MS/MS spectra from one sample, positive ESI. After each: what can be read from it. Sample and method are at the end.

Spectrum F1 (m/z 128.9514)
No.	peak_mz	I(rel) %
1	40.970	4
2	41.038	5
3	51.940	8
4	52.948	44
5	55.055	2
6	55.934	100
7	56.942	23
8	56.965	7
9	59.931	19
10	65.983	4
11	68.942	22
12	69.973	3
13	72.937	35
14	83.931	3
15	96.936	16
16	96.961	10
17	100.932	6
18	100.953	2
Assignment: Reads as inorganic or metal-containing ion.

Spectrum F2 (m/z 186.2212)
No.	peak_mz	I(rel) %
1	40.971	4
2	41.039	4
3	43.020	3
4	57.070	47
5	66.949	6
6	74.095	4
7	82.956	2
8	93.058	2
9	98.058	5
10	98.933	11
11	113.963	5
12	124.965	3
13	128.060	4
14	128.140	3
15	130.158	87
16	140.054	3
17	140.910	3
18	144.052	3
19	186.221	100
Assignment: Ion formula probably C12H28N+. The call may need more than this one scan.
Peaks:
- 41.039 = C3H5+
- 57.070 = C4H9+
- 130.158 = C8H20N+
- 186.221 = C12H28N+ precursor

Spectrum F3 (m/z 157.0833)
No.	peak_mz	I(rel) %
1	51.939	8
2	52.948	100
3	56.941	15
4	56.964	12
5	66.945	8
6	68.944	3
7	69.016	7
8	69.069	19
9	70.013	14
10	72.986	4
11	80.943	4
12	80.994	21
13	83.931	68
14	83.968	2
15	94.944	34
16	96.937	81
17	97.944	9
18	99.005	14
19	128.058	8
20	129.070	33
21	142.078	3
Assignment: Reads as inorganic or metal-containing ion.

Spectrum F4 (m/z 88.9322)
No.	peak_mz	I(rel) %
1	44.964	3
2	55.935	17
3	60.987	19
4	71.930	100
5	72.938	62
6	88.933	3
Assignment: Reads as inorganic or metal-containing ion.

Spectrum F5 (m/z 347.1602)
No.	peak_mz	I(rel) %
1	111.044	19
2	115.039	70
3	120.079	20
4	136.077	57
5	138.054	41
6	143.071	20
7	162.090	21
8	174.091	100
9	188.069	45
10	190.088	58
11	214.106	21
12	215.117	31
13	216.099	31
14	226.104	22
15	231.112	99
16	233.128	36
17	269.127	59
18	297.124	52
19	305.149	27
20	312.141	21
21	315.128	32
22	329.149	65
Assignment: Ion C18H23N2O5+, likely [M+H]+ of C18H22N2O5; structure open.
Peaks:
- 111.044 = C6H7O2+
- 115.039 = C5H7O3+
- 138.054 = C7H8NO2+
- 143.071 = C7H11O3+
- 162.090 = C10H12NO+
- 174.091 = C11H12NO+
- 214.106 = C10H16NO4+
- 215.117 = C13H15N2O+
- 231.112 = C13H15N2O2+
- 233.128 = C13H17N2O2+
- 297.124 = C17H17N2O3+
- 305.149 = C16H21N2O4+
- 329.149 = C18H21N2O4+

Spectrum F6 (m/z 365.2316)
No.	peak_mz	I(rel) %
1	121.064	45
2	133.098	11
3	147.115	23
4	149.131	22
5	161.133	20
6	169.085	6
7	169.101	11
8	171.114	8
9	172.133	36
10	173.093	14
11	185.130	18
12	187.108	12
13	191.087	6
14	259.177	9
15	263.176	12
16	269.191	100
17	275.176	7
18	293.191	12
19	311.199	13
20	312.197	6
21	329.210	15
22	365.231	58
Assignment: Ion formula probably C21H33O5+.

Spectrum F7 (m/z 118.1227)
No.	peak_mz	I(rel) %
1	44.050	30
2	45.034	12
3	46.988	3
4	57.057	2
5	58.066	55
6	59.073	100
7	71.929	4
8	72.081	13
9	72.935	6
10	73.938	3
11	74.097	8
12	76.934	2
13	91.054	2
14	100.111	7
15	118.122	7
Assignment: [M+H]+ of C6H15NO, probably N,N-Diethylethanolamine, CCN(CC)CCO.
Ranked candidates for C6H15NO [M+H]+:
- N,N-Diethylethanolamine, CCN(CC)CCO, p=0.79
- other, p=0.21
Peaks:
- 44.050 = C2H6N+
- 58.066 = C3H8N+
- 72.081 = C4H10N+
- 74.097 = C4H12N+
- 100.111 = C6H14N+
- 118.122 = C6H16NO+ precursor

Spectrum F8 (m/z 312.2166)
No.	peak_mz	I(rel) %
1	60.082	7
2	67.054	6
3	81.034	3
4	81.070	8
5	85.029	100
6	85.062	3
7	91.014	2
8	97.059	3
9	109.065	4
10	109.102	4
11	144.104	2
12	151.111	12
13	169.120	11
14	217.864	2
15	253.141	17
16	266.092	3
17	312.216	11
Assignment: Formula candidates: C17H30NO4+ (47% of fragment height). Under C17H30NO4+: fragments: 151.111 C10H15O+, 85.029 C4H5O2+, 81.070 C6H9+, 67.054 C5H7+.

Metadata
Organism or sample type: Homo sapiens
Instrument: 6545 Q-TOF LC/MS
Study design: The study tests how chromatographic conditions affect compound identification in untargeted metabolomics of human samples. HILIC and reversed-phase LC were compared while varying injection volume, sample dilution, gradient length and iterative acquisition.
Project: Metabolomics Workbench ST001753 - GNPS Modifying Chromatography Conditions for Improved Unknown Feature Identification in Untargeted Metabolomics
